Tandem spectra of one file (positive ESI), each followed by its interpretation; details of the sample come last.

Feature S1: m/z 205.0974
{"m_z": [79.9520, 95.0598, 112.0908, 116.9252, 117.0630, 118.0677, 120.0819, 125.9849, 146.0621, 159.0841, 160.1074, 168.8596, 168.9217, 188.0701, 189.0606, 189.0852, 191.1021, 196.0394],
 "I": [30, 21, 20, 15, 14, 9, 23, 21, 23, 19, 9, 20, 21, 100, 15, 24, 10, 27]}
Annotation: The ion is C11H13N2O2+. Much of the strong signal is not assigned to this ion. Retention 59 s.

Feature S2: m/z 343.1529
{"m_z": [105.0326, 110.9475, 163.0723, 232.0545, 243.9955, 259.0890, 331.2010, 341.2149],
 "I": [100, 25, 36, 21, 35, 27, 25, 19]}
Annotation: [M+H]+ of C20H22O5; best candidate, uncertain: Di(propylene glycol) dibenzoate, CC(COCC(C)OC(=O)c1ccccc1)OC(=O)c1ccccc1. Much of the strong signal is not assigned to this ion. Retention 134 s.

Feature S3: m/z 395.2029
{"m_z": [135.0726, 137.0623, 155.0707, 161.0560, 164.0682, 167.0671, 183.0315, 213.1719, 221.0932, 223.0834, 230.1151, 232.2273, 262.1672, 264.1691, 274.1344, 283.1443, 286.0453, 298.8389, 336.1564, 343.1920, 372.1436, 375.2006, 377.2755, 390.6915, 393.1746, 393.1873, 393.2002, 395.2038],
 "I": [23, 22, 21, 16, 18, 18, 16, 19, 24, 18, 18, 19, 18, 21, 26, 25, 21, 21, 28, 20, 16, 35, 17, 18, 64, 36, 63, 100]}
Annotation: Best ion formula, uncertain: C19H32NaO7+. Another ion of the same compound would help confirm this. Much of the strong signal is not assigned to this ion. Retention 215 s.

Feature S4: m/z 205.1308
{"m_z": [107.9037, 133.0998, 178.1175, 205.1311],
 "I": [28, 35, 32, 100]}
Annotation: The ion is C10H18N2NaO+. Another ion of the same compound would help confirm this. Retention 231 s.

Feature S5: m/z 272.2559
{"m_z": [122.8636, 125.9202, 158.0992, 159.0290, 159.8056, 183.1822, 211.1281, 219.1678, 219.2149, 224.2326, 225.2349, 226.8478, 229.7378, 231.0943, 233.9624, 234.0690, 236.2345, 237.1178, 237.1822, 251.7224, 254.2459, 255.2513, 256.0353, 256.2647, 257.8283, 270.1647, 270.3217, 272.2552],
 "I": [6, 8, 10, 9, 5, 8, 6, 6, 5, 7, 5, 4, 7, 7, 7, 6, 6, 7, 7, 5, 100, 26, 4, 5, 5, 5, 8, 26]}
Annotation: The ion is C16H34NO2+. This scan alone may not settle the call. (p = 0.91). Retention 316 s.
Peak formulas, by exact mass: 272.2552 precursor; 254.2459 C16H32NO+ (loss of H2O)

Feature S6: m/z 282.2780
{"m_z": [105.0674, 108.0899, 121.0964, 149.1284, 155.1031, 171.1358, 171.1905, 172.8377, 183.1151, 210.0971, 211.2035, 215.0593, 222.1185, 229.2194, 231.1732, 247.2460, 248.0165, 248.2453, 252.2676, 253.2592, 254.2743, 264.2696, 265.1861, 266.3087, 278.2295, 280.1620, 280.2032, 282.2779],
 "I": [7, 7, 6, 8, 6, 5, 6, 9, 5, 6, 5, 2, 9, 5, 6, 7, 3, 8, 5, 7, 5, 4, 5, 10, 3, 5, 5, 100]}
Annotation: Best ion formula, uncertain: C18H36NO+. This scan alone may not settle the call. Retention 349 s.

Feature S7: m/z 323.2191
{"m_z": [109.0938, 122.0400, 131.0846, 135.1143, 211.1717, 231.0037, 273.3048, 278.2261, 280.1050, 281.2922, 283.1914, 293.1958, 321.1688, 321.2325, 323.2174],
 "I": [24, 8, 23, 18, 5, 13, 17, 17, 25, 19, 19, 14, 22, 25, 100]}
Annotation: Best ion formula, uncertain: C17H32NaO4+. Another ion of the same compound would help confirm this. Retention 387 s.

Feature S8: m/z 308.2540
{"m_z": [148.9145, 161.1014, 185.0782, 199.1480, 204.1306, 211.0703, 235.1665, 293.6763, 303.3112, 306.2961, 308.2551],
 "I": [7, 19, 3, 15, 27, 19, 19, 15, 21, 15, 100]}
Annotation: Best ion formula, uncertain: C17H35NNaO2+. Another ion of the same compound would help confirm this. Retention 401 s.

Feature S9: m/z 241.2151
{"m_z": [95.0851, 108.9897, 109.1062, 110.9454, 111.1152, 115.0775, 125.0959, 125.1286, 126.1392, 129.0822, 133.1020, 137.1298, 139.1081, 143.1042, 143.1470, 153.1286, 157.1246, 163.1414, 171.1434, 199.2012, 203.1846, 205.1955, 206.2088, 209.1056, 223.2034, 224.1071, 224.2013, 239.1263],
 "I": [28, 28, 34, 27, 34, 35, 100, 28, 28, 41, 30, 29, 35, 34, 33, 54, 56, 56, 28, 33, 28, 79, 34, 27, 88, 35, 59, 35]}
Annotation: Best ion formula, uncertain: C15H29O2+. Much of the strong signal is not assigned to this ion. Retention 433 s.

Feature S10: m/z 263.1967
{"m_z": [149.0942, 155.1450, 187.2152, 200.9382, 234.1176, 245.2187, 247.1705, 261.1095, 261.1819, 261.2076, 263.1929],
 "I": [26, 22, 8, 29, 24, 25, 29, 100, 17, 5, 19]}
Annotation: Best ion formula, uncertain: C15H28NaO2+. Another ion of the same compound would help confirm this. Much of the strong signal is not assigned to this ion. Retention 434 s.

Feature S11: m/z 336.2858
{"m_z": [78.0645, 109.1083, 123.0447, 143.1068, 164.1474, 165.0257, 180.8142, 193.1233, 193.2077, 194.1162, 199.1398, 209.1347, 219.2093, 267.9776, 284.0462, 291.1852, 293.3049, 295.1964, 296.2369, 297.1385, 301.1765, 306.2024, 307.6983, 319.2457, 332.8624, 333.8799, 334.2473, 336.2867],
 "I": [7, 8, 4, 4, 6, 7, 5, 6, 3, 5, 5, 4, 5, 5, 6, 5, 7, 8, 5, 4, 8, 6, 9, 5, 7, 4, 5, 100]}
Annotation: Best ion formula, uncertain: C19H39NNaO2+. Another ion of the same compound would help confirm this. Retention 440 s.

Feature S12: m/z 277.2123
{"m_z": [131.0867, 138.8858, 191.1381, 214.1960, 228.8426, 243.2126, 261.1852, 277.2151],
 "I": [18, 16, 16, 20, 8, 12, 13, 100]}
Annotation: Best ion formula, uncertain: C16H30NaO2+. Another ion of the same compound would help confirm this. Retention 453 s.

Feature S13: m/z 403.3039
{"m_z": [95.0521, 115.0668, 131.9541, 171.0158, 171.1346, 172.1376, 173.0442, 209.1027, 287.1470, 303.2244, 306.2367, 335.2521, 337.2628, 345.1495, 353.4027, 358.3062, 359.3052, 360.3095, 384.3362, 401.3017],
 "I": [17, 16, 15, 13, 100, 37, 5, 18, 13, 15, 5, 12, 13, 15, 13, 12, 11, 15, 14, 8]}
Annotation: Best ion formula, uncertain: C22H43O6+. Another ion of the same compound would help confirm this. Much of the strong signal is not assigned to this ion. Retention 470 s.

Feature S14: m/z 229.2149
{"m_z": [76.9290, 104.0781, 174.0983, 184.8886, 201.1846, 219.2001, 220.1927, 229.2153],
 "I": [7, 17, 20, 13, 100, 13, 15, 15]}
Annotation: Best ion formula, uncertain: C14H29O2+. (p = 0.69). Retention 484 s.
Ranked candidates for C14H28O2 [M+H]+: Ethyl dodecanoate, CCCCCCCCCCCC(=O)OCC: 0.49; something else: 0.51
Peak formulas, by exact mass: 229.2153 precursor; 201.1846 C12H25O2+ (loss of C2H4)

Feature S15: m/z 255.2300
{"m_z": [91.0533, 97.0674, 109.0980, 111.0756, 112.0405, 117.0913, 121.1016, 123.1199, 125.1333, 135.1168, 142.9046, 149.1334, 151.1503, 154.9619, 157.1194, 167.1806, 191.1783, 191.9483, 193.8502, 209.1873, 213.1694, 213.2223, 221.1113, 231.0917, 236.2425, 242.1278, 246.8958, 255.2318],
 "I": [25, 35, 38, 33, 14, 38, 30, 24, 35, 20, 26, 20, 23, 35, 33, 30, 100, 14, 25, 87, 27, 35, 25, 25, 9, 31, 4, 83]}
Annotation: A weak lead: FA 14:1 ethyl ester, C16H30O2, [M+H]+. Much of the strong signal is not assigned to this ion. Retention 494 s.

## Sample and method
Organism or sample type: Homo sapiens
Mass spectrometer: maXis
This injection: method: electrospray ionization (positive), C18 reverse phase, maXis Impact; extract: ethanol-water (1:1); material: skin swab; clinical group: healthy
Data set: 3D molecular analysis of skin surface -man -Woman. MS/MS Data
